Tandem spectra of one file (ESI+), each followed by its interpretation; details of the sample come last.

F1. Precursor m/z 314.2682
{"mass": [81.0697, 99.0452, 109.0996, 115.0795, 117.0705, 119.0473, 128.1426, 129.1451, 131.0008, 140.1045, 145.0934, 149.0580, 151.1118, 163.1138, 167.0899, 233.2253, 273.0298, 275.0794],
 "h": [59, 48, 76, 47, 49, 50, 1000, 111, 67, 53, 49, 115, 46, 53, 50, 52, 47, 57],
 "assignment": ["C6H9+", "", "", "", "C9H9+", "", "C8H18N+", "", "", "", "", "", "C10H15O+", "", "", "C17H29+ (CH7NO3 lost)", "", ""]}
Identity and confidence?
Tentative composition C18H36NO3+. Estimated probability 0.84. It comes off at 4.7 min.

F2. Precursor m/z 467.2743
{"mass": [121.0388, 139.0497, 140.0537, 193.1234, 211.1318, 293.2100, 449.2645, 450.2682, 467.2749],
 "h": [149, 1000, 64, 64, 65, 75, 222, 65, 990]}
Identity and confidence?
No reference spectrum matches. Formula: undetermined. Precursor loses H2O to 449.2645. By mass alone: 139.0497 C6H7N2O2+. It comes off at 4.3 min.

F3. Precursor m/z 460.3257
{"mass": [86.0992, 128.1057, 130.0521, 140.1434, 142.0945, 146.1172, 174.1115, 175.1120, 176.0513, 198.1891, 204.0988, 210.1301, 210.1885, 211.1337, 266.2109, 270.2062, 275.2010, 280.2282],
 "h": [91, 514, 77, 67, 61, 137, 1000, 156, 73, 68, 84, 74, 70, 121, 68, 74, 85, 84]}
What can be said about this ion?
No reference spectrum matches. Formula: undetermined. By mass alone: 146.1172 C7H16NO2+, 140.1434 C9H18N+. It comes off at 4.4 min.

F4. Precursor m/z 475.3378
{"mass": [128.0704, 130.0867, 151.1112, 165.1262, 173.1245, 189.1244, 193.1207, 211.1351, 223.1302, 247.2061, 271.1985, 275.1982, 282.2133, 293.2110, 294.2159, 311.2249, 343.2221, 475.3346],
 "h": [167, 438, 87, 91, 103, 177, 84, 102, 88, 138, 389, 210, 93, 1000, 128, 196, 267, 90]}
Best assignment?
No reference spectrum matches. Formula: undetermined. By mass alone: 151.1112 C10H15O+, 128.0704 C6H10NO2+. It comes off at 3.7 min.

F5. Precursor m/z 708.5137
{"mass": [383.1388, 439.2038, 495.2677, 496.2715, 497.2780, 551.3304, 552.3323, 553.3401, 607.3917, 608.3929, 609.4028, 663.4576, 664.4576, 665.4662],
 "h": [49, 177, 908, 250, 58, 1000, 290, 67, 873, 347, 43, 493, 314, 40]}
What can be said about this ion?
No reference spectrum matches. Tentative formulas, best first: C51H66NO+ 0.22. It comes off at 10.8 min.

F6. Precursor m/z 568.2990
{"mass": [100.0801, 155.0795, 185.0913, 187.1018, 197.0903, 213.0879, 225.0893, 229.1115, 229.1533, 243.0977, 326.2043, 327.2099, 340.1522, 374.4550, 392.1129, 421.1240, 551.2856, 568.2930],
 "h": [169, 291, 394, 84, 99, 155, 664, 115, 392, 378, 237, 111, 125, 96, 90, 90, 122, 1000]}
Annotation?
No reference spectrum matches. Formula: undetermined. It comes off at 2.8 min.

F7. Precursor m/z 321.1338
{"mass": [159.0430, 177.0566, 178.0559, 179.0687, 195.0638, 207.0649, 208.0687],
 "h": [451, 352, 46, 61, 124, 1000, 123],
 "assignment": ["C10H7O2+", "", "", "", "", "C11H11O4+", ""]}
Annotation?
Tentatively mycophenolic acid, COc1c(C)c2c(c(O)c1CC=C(C)CCC(=O)O)C(=O)OC2 (C17H20O6, [M+H]+). This scan alone may not settle the call. Estimated probability 0.56. It comes off at 4.9 min.
Chance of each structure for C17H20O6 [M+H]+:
- mycophenolic acid, COc1c(C)c2c(c(O)c1CC=C(C)CCC(=O)O)C(=O)OC2: 56%
- COc1c(C)c2c(c(O)c1CC=C(C)CCC(=O)O)CC(=O)O2: 3%
- other: 41%

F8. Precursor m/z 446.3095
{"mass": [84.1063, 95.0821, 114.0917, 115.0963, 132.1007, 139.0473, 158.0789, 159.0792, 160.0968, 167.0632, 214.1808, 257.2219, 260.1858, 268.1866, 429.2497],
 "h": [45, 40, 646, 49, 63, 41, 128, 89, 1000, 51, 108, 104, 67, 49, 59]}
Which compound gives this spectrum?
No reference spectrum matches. Formula: undetermined. By mass alone: 160.0968 C7H14NO3+, 114.0917 C6H12NO+. It comes off at 4.4 min.

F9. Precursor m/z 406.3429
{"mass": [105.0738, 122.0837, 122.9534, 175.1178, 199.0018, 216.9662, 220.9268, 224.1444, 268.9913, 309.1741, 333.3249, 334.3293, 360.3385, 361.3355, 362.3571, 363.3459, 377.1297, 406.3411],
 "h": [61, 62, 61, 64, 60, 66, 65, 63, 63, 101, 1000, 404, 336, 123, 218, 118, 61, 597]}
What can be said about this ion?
Tentative composition C24H44N3O2+. It comes off at 6.1 min.

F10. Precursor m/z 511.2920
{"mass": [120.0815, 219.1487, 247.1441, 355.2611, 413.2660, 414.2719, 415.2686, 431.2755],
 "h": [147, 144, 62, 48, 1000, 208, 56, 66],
 "assignment": ["C8H10N+", "C13H19N2O+", "C14H19N2O2+", "", "C24H35N3O3+•", "", "", ""]}
Best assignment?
Ion C28H39N4O5+, likely [M+H]+ of C28H38N4O5; structure open. Class: Polypeptides. This scan alone may not settle the call. Estimated probability 0.89. It comes off at 4.6 min.
Chance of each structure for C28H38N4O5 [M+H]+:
- CC(C)C(N)C(=O)NC(Cc1ccccc1)C(=O)NC(Cc1ccccc1)C(=O)NC(C(=O)O)C(C)C (in silico): 16%
- Bilaid A, CC(C)C(NC(=O)C(N)Cc1ccccc1)C(=O)NC(C(=O)NC(Cc1ccccc1)C(=O)O)C(C)C: 4%
- other: 80%

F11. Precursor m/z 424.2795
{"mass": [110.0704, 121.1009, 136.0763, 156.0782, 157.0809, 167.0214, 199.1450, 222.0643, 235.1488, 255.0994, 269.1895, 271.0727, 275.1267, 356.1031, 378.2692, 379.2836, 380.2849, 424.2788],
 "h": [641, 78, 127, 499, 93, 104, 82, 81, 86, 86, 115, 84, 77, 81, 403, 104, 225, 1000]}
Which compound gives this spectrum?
Tentative composition C22H38N3O5+. This scan alone may not settle the call. It comes off at 4.0 min.

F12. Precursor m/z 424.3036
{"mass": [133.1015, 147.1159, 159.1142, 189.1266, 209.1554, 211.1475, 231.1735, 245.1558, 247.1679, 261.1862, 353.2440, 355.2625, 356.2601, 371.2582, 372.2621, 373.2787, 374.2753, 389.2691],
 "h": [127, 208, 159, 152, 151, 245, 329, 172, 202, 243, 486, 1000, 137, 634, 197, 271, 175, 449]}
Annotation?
Ion formula C24H42NO5+; adduct and structure open. This scan alone may not settle the call. It comes off at 5.2 min.

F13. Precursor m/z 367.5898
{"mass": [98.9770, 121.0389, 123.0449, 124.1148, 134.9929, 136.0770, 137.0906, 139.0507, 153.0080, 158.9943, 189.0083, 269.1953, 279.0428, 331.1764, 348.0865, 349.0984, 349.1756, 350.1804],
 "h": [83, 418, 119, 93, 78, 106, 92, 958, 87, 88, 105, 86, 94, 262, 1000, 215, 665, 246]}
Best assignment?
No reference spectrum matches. Formula: undetermined. It comes off at 3.3 min.

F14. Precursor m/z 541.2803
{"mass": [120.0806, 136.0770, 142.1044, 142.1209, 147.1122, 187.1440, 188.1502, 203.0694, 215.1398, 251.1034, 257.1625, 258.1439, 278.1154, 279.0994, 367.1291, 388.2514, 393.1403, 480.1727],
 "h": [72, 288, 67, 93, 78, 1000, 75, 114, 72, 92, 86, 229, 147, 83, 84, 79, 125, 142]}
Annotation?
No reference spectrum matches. Formula: undetermined. By mass alone: 147.1122 C6H15N2O2+, 120.0806 C8H10N+. It comes off at 2.8 min.

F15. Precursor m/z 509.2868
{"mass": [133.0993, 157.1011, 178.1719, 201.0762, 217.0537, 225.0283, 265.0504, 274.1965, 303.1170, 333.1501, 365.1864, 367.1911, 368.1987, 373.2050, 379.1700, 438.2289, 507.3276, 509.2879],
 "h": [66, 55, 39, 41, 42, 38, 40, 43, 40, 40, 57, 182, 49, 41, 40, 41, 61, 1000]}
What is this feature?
Ion formula C29H42NaO6+; adduct and structure open. Another ion of the same compound would help confirm this. It comes off at 7.8 min.

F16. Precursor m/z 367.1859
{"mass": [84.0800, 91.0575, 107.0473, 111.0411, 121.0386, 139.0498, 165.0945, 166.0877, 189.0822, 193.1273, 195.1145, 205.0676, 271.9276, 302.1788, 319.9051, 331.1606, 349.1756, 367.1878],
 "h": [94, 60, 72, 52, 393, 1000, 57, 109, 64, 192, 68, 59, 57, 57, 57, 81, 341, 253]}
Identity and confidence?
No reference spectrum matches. Formula: undetermined. Precursor loses H2O to 349.1756. By mass alone: 139.0498 C6H7N2O2+. It comes off at 3.1 min.

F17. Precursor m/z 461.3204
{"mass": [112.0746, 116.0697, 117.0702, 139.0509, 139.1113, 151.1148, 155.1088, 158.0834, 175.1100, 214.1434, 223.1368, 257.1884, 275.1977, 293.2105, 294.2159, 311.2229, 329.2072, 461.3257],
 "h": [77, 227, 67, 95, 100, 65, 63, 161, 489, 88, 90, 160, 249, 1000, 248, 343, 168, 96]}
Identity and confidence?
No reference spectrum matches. Formula: undetermined. By mass alone: 139.1113 C9H15O+. It comes off at 3.7 min.

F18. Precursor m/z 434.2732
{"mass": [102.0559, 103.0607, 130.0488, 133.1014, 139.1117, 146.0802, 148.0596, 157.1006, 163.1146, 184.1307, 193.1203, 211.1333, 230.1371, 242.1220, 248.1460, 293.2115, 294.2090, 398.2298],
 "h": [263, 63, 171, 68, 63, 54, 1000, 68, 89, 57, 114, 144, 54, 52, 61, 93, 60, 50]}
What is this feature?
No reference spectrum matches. Formula: undetermined. By mass alone: 157.1006 C12H13+, 139.1117 C9H15O+, 133.1014 C10H13+. It comes off at 4.2 min.

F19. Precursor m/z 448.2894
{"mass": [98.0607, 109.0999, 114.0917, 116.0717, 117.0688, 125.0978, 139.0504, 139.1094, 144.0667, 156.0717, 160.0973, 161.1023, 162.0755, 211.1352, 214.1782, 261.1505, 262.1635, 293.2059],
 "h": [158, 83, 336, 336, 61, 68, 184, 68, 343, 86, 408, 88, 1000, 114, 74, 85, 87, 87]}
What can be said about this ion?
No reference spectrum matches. Formula: undetermined. By mass alone: 139.0504 C6H7N2O2+, 114.0917 C6H12NO+. It comes off at 4.2 min.

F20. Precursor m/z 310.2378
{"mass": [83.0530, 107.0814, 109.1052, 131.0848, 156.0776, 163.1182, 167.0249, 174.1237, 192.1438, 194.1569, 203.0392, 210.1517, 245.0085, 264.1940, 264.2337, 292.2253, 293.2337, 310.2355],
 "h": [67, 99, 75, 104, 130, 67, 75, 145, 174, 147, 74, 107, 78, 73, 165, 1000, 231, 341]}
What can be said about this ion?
Ion C18H32NO3+, likely [M+H]+ of C18H31NO3; structure open. It comes off at 4.1 min.

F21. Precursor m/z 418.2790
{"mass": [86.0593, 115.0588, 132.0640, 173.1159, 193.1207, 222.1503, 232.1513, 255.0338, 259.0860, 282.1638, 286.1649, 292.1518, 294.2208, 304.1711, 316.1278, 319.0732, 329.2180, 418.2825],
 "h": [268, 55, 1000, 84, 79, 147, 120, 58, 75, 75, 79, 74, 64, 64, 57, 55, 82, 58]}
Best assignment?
Tentative composition C21H40NO7+. This scan alone may not settle the call. It comes off at 4.2 min.

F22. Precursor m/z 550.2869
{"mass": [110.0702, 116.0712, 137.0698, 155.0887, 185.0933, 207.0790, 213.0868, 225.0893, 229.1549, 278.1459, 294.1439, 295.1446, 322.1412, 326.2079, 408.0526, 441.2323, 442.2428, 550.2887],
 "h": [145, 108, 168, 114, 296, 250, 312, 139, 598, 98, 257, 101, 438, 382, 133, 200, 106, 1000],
 "assignment": ["C5H8N3+", "C5H10NO2+", "", "", "", "C13H9N3+•", "C9H13N2O4+", "C13H11N3O+•", "C11H21N2O3+", "C9H20N5O5+", "C14H20N3O4+", "", "C17H22O6+•", "C16H28N3O4+", "", "C20H33N4O7+", "", "precursor"]}
Which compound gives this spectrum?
Ion C26H40N5O8+, likely [M+H]+ of C26H39N5O8; structure open. Estimated probability 0.88. It comes off at 3.1 min.

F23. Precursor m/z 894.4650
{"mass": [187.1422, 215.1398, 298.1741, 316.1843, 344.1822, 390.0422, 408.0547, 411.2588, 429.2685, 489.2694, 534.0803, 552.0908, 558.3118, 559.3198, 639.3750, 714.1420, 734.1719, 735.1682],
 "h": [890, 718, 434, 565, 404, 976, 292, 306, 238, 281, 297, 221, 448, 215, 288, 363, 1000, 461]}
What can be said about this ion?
Tentative composition C44H62N9O11+. The selected precursor is its M+2 isotope peak. Estimated probability 0.65. It comes off at 3.5 min.

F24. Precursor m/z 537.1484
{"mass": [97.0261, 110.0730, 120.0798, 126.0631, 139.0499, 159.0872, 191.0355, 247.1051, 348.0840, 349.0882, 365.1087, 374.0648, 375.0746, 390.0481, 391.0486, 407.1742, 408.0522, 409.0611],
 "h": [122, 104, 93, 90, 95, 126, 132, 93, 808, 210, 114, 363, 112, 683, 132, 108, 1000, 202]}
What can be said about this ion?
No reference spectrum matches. Formula: undetermined. By mass alone: 139.0499 C6H7N2O2+. It comes off at 3.3 min.

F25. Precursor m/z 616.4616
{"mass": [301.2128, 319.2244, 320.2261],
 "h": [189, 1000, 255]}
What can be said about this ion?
Ion formula C36H64NaO6+; adduct and structure open. The selected precursor is its M+1 isotope peak. Estimated probability 0.92. It comes off at 6.5 min.

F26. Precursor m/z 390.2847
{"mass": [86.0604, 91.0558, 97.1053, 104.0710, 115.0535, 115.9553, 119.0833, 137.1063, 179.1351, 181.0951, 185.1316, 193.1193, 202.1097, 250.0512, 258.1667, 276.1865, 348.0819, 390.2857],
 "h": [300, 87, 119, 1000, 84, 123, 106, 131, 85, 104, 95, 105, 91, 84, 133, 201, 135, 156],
 "assignment": ["C4H8NO+", "", "", "C4H10NO2+", "C9H7+", "", "", "", "", "", "C14H17+", "", "", "", "", "", "", "precursor"]}
What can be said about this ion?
Tentative composition C20H40NO6+. Estimated probability 0.60. It comes off at 4.1 min.

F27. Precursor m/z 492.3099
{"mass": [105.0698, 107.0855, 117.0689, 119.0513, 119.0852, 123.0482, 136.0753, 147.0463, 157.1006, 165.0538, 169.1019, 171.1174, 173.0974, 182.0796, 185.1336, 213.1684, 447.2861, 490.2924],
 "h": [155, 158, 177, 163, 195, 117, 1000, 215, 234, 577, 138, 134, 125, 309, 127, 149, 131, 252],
 "assignment": ["C8H9+", "C8H11+", "C9H9+", "", "C9H11+", "", "C8H10NO+", "", "C12H13+", "C9H9O3+", "C13H13+", "C13H15+", "", "", "", "", "", ""]}
Annotation?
Ion C31H42NO4+, likely [M+H]+ of C31H41NO4; structure open. This scan alone may not settle the call. Estimated probability 0.74. It comes off at 7.2 min.

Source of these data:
Species: Mus musculus
Acquired on: impact
Extract: methanol-water (1:1)
Method: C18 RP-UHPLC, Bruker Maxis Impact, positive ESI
Material: caecum tissue
Health: healthy
Data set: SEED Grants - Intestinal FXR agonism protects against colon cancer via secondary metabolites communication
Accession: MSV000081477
